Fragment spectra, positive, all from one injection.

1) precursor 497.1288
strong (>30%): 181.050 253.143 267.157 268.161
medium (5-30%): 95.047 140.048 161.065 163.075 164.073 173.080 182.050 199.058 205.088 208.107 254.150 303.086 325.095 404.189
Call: Tentative composition C22H25O13+. A better scan would help confirm this. Retention 3.0 min.

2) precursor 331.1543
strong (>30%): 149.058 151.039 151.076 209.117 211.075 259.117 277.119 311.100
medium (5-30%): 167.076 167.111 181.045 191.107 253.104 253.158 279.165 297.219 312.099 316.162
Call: Ion formula C19H23O5+; adduct and structure open. A better scan would help confirm this. Some main peaks are unassigned, so the spectrum may be mixed. Retention 2.9 min.

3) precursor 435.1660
strong (>30%): 167.070 [C9H11O3+] 168.077 181.049 [C9H9O4+] 251.095 263.091 [C14H15O5+] 387.148 [C21H23O7+ loss of CH4O2] 417.154 [C22H25O8+ loss of H2O]
medium (5-30%): 149.068 155.057 218.055 235.097 [C13H15O4+] 269.037 335.095 [C20H15O5+] 339.095 381.205 399.136 418.158 435.171
Call: Tentative composition C22H27O9+. A better scan would help confirm this. Estimated probability 0.75. Retention 2.9 min.
Possible structures for C22H26O9 [M+H]+ (probability): Ciwujiatone, COc1cc(C(=O)C2COC(c3cc(OC)c(O)c(OC)c3)C2CO)cc(OC)c1O: 22% | other: 78%

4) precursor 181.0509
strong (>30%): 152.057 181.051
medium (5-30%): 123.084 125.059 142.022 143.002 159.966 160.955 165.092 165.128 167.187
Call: Tentative composition C9H9O4+. A better scan would help confirm this. Retention 2.8 min.

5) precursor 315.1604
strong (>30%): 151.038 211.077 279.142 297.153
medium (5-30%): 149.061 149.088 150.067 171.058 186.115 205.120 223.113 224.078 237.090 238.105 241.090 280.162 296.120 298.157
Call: Ion formula C19H23O4+; adduct and structure open. A better scan would help confirm this. Retention 2.8 min.

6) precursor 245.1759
strong (>30%): 209.155 [C13H21O2+ loss of 2 H2O] 227.163 [C13H23O3+ loss of H2O]
medium (5-30%): 99.049 99.078 123.082 [C8H11O+] 125.095 [C8H13O+] 127.113 [C8H15O+] 128.078 133.096 141.094 151.110 153.119 154.094 208.109 209.204 210.157 211.128 228.166
Call: Tentative composition C13H25O4+. A better scan would help confirm this. Estimated probability 0.81. Retention 2.8 min.

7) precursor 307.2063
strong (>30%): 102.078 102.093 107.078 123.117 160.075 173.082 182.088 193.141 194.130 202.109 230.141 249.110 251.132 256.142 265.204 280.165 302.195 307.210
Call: Small ions: 102.093 C5H12NO+. Retention 2.8 min.

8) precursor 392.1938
strong (>30%): 137.061 [C8H9O2+] 177.090 [C11H13O2+] 193.087 [C11H13O3+] 195.102 [C11H15O3+] 221.118 [C13H17O3+] 260.152 [C13H18N5O+] 375.180 392.193 [C18H26N5O5+ precursor]
medium (5-30%): 99.049 137.089 167.071 [C9H11O3+] 178.093 181.049 206.085 216.233 219.103 [C13H15O3+] 311.094 330.166
Call: C18H26N5O5+; most likely C18H25N5O5 as [M+H]+. No structure assigned. Likely class: Purine nucleosides. A better scan would help confirm this. Estimated probability 0.89. Retention 3.0 min.
Possible structures for C18H25N5O5 [M+H]+ (probability): CCCCCC(O)c1cnc2c3ncn(C4OC(CO)C(O)C4O)c3ncn12 (in silico): 16% | CCCCCC(O)C#Cc1nc(N)c2ncn(C3OC(CO)C(O)C3O)c2n1: 9% | other: 75%

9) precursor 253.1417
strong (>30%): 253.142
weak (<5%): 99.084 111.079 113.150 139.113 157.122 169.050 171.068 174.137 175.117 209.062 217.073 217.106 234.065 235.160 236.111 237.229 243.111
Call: Tentative composition C12H22NaO4+. A better scan would help confirm this. Retention 3.1 min.

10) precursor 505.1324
strong (>30%): 191.143 209.153 505.132 [C22H26NaO12+ precursor]
medium (5-30%): 101.063 107.088 123.991 133.099 134.103 135.111 137.094 151.108 [C8H16NaO+] 187.040 [C11H7O3+] 195.176 210.157 251.121 265.143 267.169 372.206
Call: Tentatively 4-Hydroxy-2-methoxyphenol 1-O-(6-O-syringoyl)glucoside, COc1cc(O)ccc1OC1OC(COC(=O)c2cc(OC)c(O)c(OC)c2)C(O)C(O)C1O or a related isomer (C22H26O12, [M+Na]+). Likely class: Tannins. Another ion of the same compound would help confirm this. Estimated probability 0.50. Retention 2.9 min.

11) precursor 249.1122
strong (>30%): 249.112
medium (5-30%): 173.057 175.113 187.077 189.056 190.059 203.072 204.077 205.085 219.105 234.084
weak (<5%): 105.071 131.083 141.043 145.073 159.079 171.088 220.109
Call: Tentative composition C14H17O4+. Retention 2.9 min.

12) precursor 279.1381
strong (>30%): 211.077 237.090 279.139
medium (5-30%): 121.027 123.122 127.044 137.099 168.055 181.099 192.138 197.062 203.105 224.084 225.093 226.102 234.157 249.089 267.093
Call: Tentative composition C19H19O2+. Retention 2.8 min.

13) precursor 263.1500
strong (>30%): 125.096 [C8H13O+] 189.112 [C9H17O4+ loss of C3H6O2] 227.129 [C12H19O4+ loss of 2 H2O] 227.163 245.138 [C12H21O5+ loss of H2O]
medium (5-30%): 97.101 [C7H13+] 107.088 126.100 135.080 [C9H11O+] 153.091 [C9H13O2+] 171.103 [C9H15O3+ loss of C3H8O3] 190.116 191.127 [C9H19O4+ loss of C3H4O2] 209.153 228.132 228.162 246.140 247.141
Call: Tentatively the lipid MG 9:1;O2 (C12H22O6, [M+H]+). Estimated probability 0.70. Retention 3.0 min.

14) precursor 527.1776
strong (>30%): 123.043 [C7H7O2+] 153.055 [C8H9O3+] 167.070 [C9H11O3+] 181.051 [C9H9O4+] 182.054 265.108 [C14H17O5+] 267.153 281.142 283.151 [C22H19+] 285.180 287.124 325.156 371.304 420.127 459.667 475.088 525.288
medium (5-30%): 211.110 [C15H15O+]
Call: Tentative composition C24H31O13+. A better scan would help confirm this. Estimated probability 0.82. Retention 2.8 min.

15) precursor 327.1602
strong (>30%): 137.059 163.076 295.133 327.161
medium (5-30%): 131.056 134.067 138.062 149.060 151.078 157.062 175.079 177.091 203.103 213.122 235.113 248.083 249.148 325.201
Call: Ion formula C20H23O4+; adduct and structure open. May be an in-source fragment. Retention 3.0 min.

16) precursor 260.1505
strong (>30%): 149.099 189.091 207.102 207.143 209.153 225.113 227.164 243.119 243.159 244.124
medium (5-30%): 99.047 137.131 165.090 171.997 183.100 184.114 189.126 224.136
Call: Tentative composition C12H22NO5+. A better scan would help confirm this. Some main peaks are unassigned, so the spectrum may be mixed. Retention 2.8 min.

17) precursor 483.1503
strong (>30%): 181.050 [C9H9O4+]
medium (5-30%): 182.052 199.062 [C9H11O5+] 231.065 [C13H11O4+] 325.091 [C15H17O8+] 343.102 [C15H19O9+]
weak (<5%): 109.032 137.064 151.043 155.073 169.046 181.103 [C14H13+] 232.070 239.131 249.080 283.085 283.157 284.092
Call: Tentatively 4-Hydroxy-2-methoxyphenol 1-O-(6-O-syringoyl)glucoside, COc1cc(O)ccc1OC1OC(COC(=O)c2cc(OC)c(O)c(OC)c2)C(O)C(O)C1O or a related isomer (C22H26O12, [M+H]+). Likely class: Tannins. Estimated probability 0.50. Retention 2.9 min.
Possible structures for C22H26O12 [M+H]+ (probability): 4-Hydroxy-2-methoxyphenol 1-O-(6-O-syringoyl)glucoside, COc1cc(O)ccc1OC1OC(COC(=O)c2cc(OC)c(O)c(OC)c2)C(O)C(O)C1O: 20% | COc1cc(OC2OC(COC(=O)c3cc(OC)c(O)c(OC)c3)C(O)C(O)C2O)ccc1O: 11% | other: 69%

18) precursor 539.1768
strong (>30%): 181.050 [C9H9O4+] 197.080 [C10H13O4+] 267.155
medium (5-30%): 151.038 [C8H7O3+] 179.072 [C10H11O3+] 182.052 219.100 [C13H15O3+] 237.113 [C13H17O4+] 249.152 [C15H21O3+] 253.070 [C12H13O6+] 268.166 293.103 [C15H17O6+] 293.134 [C23H17+] 295.155 [C16H23O5+] 297.170 [C16H25O5+] 325.095 [C15H17O8+] 339.121 [C20H19O5+] 343.099
Call: Tentative composition C25H31O13+. Estimated probability 0.54. Retention 3.0 min.

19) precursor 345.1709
strong (>30%): 137.060 [C8H9O2+] 163.075 [C10H11O2+] 295.134 [C19H19O3+ loss of CH6O2] 327.162 [C20H23O4+ loss of H2O]
medium (5-30%): 121.065 [C8H9O+] 131.050 [C9H7O+] 133.067 138.064 143.104 151.076 [C9H11O2+] 164.079 177.096 181.050 [C9H9O4+] 189.091 [C12H13O2+] 203.109 [C13H15O2+] 263.108 [C18H15O2+ loss of C2H10O3] 296.139 328.163
Call: Tentatively Secoisolariciresinol, COc1cc(CC(CO)C(CO)Cc2ccc(O)c(OC)c2)ccc1O (C20H26O6, [M+H-H2O]+). Likely class: Dibenzylbutane lignans. Estimated probability 0.57. Retention 3.0 min.
Possible structures (probability): Secoisolariciresinol, COc1cc(CC(CO)C(CO)Cc2ccc(O)c(OC)c2)ccc1O as [M+H-H2O]+: 57% | 3,4-Divanillyltetrahydrofuran, COc1cc(CC2COCC2Cc2ccc(O)c(OC)c2)ccc1O as [M+H]+: 20% | other: 23%

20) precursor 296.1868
strong (>30%): 296.186 [C16H26NO4+ precursor]
medium (5-30%): 93.071 [C7H9+] 96.081 [C6H10N+] 125.081 126.093 [C7H12NO+] 151.040 [C8H7O3+] 165.090 [C10H13O2+] 167.107 [C10H15O2+] 169.051 [C8H9O4+] 179.119 180.104 [C10H14NO2+] 211.078 219.103 [C13H15O3+ loss of C3H11NO] 231.114 237.092 277.105 278.173 [C16H24NO3+ loss of H2O] 279.121
Call: Tentative composition C16H26NO4+. A better scan would help confirm this. Estimated probability 0.79. Retention 2.8 min.

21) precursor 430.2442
strong (>30%): 202.107 [C9H16NO4+] 230.139 [C11H20NO4+] 430.244 [C21H36NO8+ precursor]
medium (5-30%): 95.084 123.044 [C7H7O2+] 123.115 145.049 [C6H9O4+] 151.034 162.073 167.106 [C10H15O2+] 174.082 202.061 203.112 207.080 [C15H11O+] 230.107 287.113 [C13H19O7+] 297.175 393.238
Call: Tentatively COC(=O)CCC(=O)OCCN1C(C)(C)CC(OC(=O)CCC(=O)OC)CC1(C)C (C21H35NO8, [M+H]+). A better scan would help confirm this. Estimated probability 0.55. Retention 2.9 min.
Possible structures for C21H35NO8 [M+H]+ (probability): COC(=O)CCC(=O)OCCN1C(C)(C)CC(OC(=O)CCC(=O)OC)CC1(C)C: 55% | other: 45%

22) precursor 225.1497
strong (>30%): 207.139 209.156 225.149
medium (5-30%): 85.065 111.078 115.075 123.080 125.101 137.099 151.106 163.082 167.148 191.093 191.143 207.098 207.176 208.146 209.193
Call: Tentative composition C13H21O3+. Retention 2.8 min.

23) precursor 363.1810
strong (>30%): 137.061 [C8H9O2+] 163.075 [C10H11O2+] 327.160 [C20H23O4+ loss of 2 H2O]
medium (5-30%): 133.065 [C9H9O+] 138.060 147.081 [C10H11O+] 151.078 164.080 165.091 [C10H13O2+] 177.100 181.050 [C9H9O4+] 182.056 189.092 [C12H13O2+] 203.109 [C13H15O2+] 295.134 [C19H19O3+ loss of CH8O3] 296.135 328.160 343.104
Call: [M+H]+ of C20H26O6, probably Secoisolariciresinol, COc1cc(CC(CO)C(CO)Cc2ccc(O)c(OC)c2)ccc1O. Likely class: Dibenzylbutane lignans. Estimated probability 0.85. Retention 3.0 min.
Possible structures for C20H26O6 [M+H]+ (probability): Secoisolariciresinol, COc1cc(CC(CO)C(CO)Cc2ccc(O)c(OC)c2)ccc1O: 85% | other: 15%

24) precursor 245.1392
strong (>30%): 245.139 [C12H21O5+ precursor]
medium (5-30%): 97.101 [C7H13+] 125.097 [C8H13O+] 189.113 [C9H17O4+ loss of C3H4O] 227.129 [C12H19O4+ loss of H2O]
weak (<5%): 86.065 93.069 [C7H9+] 134.104 153.084 171.105 182.129 183.076 183.098 184.096 189.151 [C10H21O3+ loss of C2O2] 190.111 209.153 228.131
Call: Ion formula C12H21O5+; adduct and structure open. Estimated probability 0.96. Retention 3.0 min.

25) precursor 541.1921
strong (>30%): 181.050 [C9H9O4+] 283.152 [C15H23O5+]
medium (5-30%): 137.051 167.072 [C9H11O3+] 181.021 181.082 182.052 189.090 [C12H13O2+] 241.069 [C11H13O6+] 243.083 [C18H11O+] 281.134 [C22H17+] 289.106 [C16H17O5+] 297.167 325.086 331.158 343.103 [C15H19O9+] 344.103 449.219
Call: Tentative composition C25H33O13+. Estimated probability 0.54. Retention 2.9 min.
Possible structures for C25H32O13 [M+H]+ (probability): COC(=O)C1=COC(OC2OC(CO)C(O)C(O)C2O)C(CC=O)C1COC(=O)CCc1ccc(O)cc1: 13% | other: 87%

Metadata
Acquired on: maXis
Sample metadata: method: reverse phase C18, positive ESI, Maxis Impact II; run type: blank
Dataset: Lululemon clothes study
MassIVE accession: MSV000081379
